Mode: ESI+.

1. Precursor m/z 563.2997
[535.3031 <49> "C33H43O6+ (CO lost)"; 519.3103 <66> "C33H43O5+ (CO2 lost)"; 505.3161 <81>; 233.1531 <999> "C15H21O2+"; 179.9511 <35>]
Interpretation: Ion formula probably C34H43O7+. (p = 0.52). tR 1140 s.

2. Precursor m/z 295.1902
[249.1848 <60> "C16H25O2+ (CH2O2 lost)"; 239.1274 <212> "C13H19O4+ (C4H8 lost)"; 221.1169 <999> "C13H17O3+ (C4H10O lost)"; 203.1064 <165>; 193.1221 <477> "C12H17O2+"; 179.1064 <138> "C11H15O2+"; 175.1116 <391> "C12H15O+"; 165.0545 <161> "C9H9O3+"; 161.0959 <110> "C11H13O+"; 139.1116 <287> "C9H15O+"; 137.0960 <55> "C9H13O+"; 137.0595 <62> "C8H9O2+"; 133.1011 <129> "C10H13+"; 121.1011 <84> "C9H13+"; 101.0230 <392> "C4H5O3+"; 85.0281 <450> "C4H5O2+"; 83.0853 <110> "C6H11+"; 57.0703 <78> "C4H9+"]
Interpretation: C17H27O4+; most likely C17H26O4 as [M+H]+. No structure assigned. (p = 0.87). tR 1143 s.

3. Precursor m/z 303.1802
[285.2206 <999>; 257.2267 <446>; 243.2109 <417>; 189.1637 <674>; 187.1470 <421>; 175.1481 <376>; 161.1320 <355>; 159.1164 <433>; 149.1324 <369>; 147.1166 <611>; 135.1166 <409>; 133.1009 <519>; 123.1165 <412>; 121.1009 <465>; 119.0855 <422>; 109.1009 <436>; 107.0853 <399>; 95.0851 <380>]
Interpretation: Mass differences fit C6H12O6 to 123.1165. Small ions: 149.1324 C11H17+, 135.1166 C10H15+, 123.1165 C9H15+, 121.1009 C9H13+, 109.1009 C8H13+, 107.0853 C8H11+, 95.0851 C7H11+. No confident formula. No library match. tR 1144 s.

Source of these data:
Source: Ostreopsis
Acquired on: LTQ Orbitrap Elite
Preparation in this study: Culture supernatant extracted by solid phase extraction on PPL at pH 2 or pH 8, eluted with methanol; LC-MS/MS on LTQ Orbitrap Elite, HCD 25 fragmentation in some runs.
Extract: PPL solid phase extraction at pH 8
Material: culture supernatant
Dataset: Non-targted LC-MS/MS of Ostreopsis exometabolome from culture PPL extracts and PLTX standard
Tags: Ostreopsis, DOM, exometabolome
